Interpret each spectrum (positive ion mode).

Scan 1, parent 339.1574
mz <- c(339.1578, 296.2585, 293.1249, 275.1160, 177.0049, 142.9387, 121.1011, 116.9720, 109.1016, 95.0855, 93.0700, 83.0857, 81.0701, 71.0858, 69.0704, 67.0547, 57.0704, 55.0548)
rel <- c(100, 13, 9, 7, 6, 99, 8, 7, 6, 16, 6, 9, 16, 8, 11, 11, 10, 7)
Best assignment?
Low-mass fragments fit 121.1011 C9H13+, 95.0855 C7H11+, 83.0857 C6H11+, 81.0701 C6H9+, 71.0858 C5H11+, 69.0704 C5H9+, 67.0547 C5H7+, 57.0704 C4H9+. Observed at 4.4 min.

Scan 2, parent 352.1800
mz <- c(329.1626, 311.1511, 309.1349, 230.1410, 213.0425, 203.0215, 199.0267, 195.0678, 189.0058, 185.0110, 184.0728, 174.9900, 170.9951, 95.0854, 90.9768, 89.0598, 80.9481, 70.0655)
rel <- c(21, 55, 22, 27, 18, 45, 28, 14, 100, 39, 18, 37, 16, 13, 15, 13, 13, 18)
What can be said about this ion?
Likely metal adduct ion. Observed at 5.0 min.

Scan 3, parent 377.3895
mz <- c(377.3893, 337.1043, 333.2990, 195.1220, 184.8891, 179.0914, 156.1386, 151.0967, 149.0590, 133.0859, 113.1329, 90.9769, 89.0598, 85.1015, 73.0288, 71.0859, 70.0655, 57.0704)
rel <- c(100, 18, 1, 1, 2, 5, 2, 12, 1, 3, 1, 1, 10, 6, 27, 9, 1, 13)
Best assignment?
Low-mass fragments fit 156.1386 C9H18NO+, 89.0598 C4H9O2+, 85.1015 C6H13+, 73.0288 C3H5O2+, 71.0859 C5H11+, 57.0704 C4H9+. Possible markers: 89.0598 (polyethylene glycol unit). Observed at 5.2 min.

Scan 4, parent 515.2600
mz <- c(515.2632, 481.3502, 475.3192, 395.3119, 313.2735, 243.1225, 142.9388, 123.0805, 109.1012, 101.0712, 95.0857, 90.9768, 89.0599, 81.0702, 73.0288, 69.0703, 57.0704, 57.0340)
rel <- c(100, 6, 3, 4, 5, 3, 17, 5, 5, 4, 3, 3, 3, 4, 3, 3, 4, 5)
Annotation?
Low-mass fragments fit 109.1012 C8H13+, 101.0712 C4H9N2O+, 95.0857 C7H11+, 89.0599 C4H9O2+, 81.0702 C6H9+, 69.0703 C5H9+, 57.0704 C4H9+, 57.0340 C3H5O+. Possible markers: 89.0599 (polyethylene glycol unit). Observed at 5.3 min.

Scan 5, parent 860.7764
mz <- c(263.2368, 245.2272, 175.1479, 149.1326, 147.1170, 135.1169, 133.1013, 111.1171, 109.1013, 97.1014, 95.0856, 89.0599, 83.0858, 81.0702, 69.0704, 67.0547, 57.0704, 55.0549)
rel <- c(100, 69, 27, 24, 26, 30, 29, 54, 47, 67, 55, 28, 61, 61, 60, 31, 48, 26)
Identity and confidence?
Peaks explained: 263.2368 C18H31O+, 245.2272 C18H29+, 97.1014 C7H13+, 83.0858 C6H11+. Tentative composition C54H102NO6+. Observed at 5.7 min.

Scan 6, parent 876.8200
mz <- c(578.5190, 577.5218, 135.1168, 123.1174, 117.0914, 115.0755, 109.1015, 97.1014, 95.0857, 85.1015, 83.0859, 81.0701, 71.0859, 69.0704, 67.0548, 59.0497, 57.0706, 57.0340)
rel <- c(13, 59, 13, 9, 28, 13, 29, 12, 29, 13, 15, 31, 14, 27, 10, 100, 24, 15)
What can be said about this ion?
Low-mass fragments fit 117.0914 C6H13O2+, 109.1015 C8H13+, 95.0857 C7H11+, 83.0859 C6H11+, 81.0701 C6H9+, 69.0704 C5H9+, 59.0497 C3H7O+, 57.0706 C4H9+. Observed at 6.0 min.

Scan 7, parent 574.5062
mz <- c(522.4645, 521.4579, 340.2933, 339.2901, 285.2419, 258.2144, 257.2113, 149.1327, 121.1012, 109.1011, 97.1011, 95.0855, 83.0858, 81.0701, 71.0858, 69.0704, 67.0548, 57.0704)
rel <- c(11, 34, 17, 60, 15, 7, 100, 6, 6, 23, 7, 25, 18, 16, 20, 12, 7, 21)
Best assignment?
Low-mass fragments fit 109.1011 C8H13+, 95.0855 C7H11+, 83.0858 C6H11+, 81.0701 C6H9+, 71.0858 C5H11+, 69.0704 C5H9+, 67.0548 C5H7+, 57.0704 C4H9+. Formula candidates: C33H68NO6+, score 0.33. Observed at 6.0 min.

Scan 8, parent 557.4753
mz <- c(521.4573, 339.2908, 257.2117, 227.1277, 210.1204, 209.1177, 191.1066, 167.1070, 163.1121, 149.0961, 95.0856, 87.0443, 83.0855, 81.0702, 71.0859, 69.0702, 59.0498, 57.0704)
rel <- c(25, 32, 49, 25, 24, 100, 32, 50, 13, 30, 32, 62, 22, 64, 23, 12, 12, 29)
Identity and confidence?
Formula candidates: C33H65O6+, score 0.53. Top candidate: [M+H]+ of C33H64O6. Assuming C33H65O6+: fragment formulas: 209.1177 C12H17O3+, 87.0443 C4H7O2+, 81.0702 C6H9+. Observed at 6.0 min.

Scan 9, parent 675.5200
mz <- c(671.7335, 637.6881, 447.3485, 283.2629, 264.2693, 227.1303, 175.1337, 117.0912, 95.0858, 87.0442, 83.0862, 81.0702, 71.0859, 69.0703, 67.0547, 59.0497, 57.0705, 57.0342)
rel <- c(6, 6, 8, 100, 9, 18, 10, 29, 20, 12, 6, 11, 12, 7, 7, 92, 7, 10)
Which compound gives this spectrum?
Low-mass fragments fit 95.0858 C7H11+, 87.0442 C4H7O2+, 81.0702 C6H9+, 71.0859 C5H11+, 67.0547 C5H7+, 59.0497 C3H7O+, 57.0705 C4H9+, 57.0342 C3H5O+. Formula candidates: C41H71O7+, score 0.79. Top candidate: [M+H]+ of C41H70O7. Observed at 6.2 min.

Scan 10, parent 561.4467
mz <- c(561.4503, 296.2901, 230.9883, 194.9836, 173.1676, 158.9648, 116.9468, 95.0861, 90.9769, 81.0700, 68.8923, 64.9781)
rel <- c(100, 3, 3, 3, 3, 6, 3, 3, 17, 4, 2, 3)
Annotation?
Low-mass fragments fit 95.0861 C7H11+, 81.0700 C6H9+. Observed at 6.8 min.

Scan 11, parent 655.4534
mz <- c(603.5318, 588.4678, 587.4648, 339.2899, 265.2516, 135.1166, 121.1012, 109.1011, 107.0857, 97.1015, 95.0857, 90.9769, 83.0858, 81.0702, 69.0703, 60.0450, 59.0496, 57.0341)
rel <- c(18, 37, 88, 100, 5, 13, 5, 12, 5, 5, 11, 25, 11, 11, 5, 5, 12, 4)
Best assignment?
Low-mass fragments fit 135.1166 C10H15+, 109.1011 C8H13+, 97.1015 C7H13+, 95.0857 C7H11+, 83.0858 C6H11+, 81.0702 C6H9+, 59.0496 C3H7O+. Observed at 6.8 min.

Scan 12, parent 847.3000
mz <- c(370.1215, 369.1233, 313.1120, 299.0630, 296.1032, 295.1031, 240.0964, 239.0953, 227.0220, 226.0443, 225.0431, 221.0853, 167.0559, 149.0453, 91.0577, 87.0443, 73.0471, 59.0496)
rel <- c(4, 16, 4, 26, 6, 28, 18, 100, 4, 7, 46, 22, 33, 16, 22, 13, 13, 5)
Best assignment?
Likely siloxane background ion. Observed at 6.9 min.

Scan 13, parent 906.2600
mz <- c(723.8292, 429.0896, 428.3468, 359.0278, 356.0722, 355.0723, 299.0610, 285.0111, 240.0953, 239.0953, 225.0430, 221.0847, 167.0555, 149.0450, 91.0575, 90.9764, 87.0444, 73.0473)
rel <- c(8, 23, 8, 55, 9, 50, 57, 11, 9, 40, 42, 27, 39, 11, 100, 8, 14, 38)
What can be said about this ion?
Likely siloxane background ion. Observed at 7.5 min.

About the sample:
Organism or sample type: Homo sapiens
MS platform: Q Exactive
Material: feces
Extract: ethanol-water (9:1)
Method: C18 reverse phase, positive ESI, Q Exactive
Time: day 6
